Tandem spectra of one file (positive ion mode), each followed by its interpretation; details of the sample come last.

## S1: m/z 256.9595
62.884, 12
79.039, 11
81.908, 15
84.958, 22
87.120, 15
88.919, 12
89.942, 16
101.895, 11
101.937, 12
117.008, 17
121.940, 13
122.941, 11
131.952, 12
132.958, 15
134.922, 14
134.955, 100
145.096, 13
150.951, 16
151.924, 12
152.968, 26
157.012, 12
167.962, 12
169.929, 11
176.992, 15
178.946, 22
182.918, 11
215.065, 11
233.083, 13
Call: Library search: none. No formula scored well. Losses from the precursor: HPO3 to 176.992. Retention 0.4 min.

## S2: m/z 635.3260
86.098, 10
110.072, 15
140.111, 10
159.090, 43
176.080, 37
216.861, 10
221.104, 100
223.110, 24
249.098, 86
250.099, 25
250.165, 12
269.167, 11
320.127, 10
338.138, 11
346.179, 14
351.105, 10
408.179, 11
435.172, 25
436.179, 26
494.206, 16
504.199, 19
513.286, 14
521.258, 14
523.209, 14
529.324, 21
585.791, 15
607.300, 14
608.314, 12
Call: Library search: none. No formula scored well. Losses from the precursor: HCN to 608.314. Retention 3.9 min.

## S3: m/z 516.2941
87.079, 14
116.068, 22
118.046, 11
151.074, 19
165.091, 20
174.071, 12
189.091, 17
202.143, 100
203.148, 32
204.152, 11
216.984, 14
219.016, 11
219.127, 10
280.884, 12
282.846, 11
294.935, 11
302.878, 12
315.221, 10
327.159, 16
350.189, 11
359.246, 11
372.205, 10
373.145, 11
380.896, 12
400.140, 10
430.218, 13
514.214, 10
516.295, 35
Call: Likely COc1ccc(CC2c3cc(OC)c(OC)cc3CC[N+]2(C)CCC(=O)OCCCCCO)cc1OC (C29H42NO7, [M]+). Retention 3.9 min.

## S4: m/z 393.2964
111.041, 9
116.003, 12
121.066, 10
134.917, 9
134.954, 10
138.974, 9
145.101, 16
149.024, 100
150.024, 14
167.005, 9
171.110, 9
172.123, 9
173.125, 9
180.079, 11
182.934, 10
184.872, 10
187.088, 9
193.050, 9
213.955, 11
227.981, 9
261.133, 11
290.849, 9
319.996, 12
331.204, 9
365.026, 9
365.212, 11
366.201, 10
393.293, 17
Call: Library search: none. No formula scored well. By mass alone: 145.101 C11H13+, 121.066 C8H9O+. Retention 4.6 min.

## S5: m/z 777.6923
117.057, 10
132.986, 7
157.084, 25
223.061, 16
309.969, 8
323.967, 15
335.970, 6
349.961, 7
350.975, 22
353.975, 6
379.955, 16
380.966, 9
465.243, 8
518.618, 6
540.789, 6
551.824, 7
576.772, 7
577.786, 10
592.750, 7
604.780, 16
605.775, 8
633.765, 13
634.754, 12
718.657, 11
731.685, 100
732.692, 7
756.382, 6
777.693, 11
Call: Ion formula C47H94NaO6+; adduct and structure open. This scan alone may not settle the call. Retention 4.8 min.

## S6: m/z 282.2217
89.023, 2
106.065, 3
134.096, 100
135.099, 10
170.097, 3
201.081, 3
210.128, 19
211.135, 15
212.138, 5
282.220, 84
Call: Tentatively DBDPA, CC(C)(C)c1ccc(Nc2ccc(C(C)(C)C)cc2)cc1 or a related isomer (C20H27N, [M+H]+). This scan alone may not settle the call. Confidence 0.54. Retention 8.4 min.
Candidates for C20H27N [M+H]+, with the chance of each: DBDPA, CC(C)(C)c1ccc(Nc2ccc(C(C)(C)C)cc2)cc1, p=0.35; N-phenyl-4-(2,4,4-trimethylpentan-2-yl)aniline, CC(C)(C)CC(C)(C)c1ccc(Nc2ccccc2)cc1, p=0.16; something else, p=0.49
Annotated peaks: 282.220 C20H28N+ (precursor); 211.135 C15H17N+•; 210.128 C15H16N+ loss of C5H12; 134.096 C9H12N+

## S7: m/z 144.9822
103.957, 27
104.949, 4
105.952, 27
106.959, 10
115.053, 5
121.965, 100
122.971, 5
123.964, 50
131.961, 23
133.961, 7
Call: Likely inorganic or metal-containing ion. Confidence 0.80. Retention 8.9 min.

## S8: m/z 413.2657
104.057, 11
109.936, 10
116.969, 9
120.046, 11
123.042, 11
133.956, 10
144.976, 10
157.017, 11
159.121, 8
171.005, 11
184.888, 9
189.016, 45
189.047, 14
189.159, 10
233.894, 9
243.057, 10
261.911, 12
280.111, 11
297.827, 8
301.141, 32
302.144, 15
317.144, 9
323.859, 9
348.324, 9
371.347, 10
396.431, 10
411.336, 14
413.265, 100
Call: Ion C24H38NaO4+, likely [M+Na]+ of C24H38O4; structure open. Retention 9.3 min.

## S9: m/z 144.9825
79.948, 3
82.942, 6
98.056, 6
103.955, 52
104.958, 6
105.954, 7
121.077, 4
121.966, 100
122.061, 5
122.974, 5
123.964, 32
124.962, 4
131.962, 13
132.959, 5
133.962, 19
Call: Likely inorganic or metal-containing ion. Confidence 0.80. Retention 9.4 min.

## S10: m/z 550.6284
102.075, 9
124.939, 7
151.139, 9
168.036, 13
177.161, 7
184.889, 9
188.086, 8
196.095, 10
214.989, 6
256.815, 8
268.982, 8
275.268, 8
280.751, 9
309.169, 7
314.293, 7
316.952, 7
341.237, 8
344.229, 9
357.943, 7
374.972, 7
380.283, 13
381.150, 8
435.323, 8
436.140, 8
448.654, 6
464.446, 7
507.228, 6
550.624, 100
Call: Best ion formula, uncertain: C38H80N+. Retention 9.7 min.

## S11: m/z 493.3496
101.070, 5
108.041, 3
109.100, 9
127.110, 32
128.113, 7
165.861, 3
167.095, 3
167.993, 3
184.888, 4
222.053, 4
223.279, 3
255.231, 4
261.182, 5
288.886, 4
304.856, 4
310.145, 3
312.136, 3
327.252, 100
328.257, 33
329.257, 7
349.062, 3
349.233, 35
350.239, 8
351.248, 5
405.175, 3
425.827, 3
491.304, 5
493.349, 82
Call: Best ion formula, uncertain: C27H50NaO6+. Retention 9.8 min.
Annotated peaks: 493.349 C27H50NaO6+ (precursor); 351.248 C19H36NaO4+; 349.233 C19H34NaO4+; 261.182 C15H26NaO2+; 109.100 C8H13+

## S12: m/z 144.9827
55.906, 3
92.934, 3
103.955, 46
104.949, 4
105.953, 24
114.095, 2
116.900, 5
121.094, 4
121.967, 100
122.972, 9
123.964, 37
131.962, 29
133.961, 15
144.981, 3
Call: Likely inorganic or metal-containing ion. Confidence 0.80. Retention 10.5 min.

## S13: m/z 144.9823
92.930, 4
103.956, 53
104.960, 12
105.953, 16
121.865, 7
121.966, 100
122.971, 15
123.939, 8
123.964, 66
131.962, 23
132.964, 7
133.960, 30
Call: Likely inorganic or metal-containing ion. Confidence 0.80. Retention 11.0 min.

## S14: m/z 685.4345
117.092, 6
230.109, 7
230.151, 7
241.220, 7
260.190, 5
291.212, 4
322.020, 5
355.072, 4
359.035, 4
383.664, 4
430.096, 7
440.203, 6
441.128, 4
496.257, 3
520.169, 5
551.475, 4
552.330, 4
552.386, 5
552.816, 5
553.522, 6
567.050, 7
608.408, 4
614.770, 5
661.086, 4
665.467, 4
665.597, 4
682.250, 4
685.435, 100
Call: Best ion formula, uncertain: C42H63NaO4P+. This ion alone may not settle the call. Retention 11.4 min.

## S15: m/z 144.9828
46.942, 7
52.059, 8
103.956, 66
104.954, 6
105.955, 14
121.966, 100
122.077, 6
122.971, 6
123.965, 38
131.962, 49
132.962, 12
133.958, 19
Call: Likely inorganic or metal-containing ion. Confidence 0.80. Retention 11.6 min.

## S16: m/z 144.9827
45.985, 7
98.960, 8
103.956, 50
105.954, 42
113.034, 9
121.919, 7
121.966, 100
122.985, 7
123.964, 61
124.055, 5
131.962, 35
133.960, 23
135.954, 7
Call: Likely inorganic or metal-containing ion. Confidence 0.80. Retention 12.1 min.

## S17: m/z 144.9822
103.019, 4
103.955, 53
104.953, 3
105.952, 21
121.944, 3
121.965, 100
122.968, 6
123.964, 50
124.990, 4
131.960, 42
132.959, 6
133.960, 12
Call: Likely inorganic or metal-containing ion. Confidence 0.80. Retention 13.2 min.

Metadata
Acquired on: maXis
Run type: standard
Method: maXis, positive mode
Material: 137 standards mixture
Dose: 100nM
Data set: 137 Standards maXis No Background Positive
Tags: 137 Standards, Calibration Curve
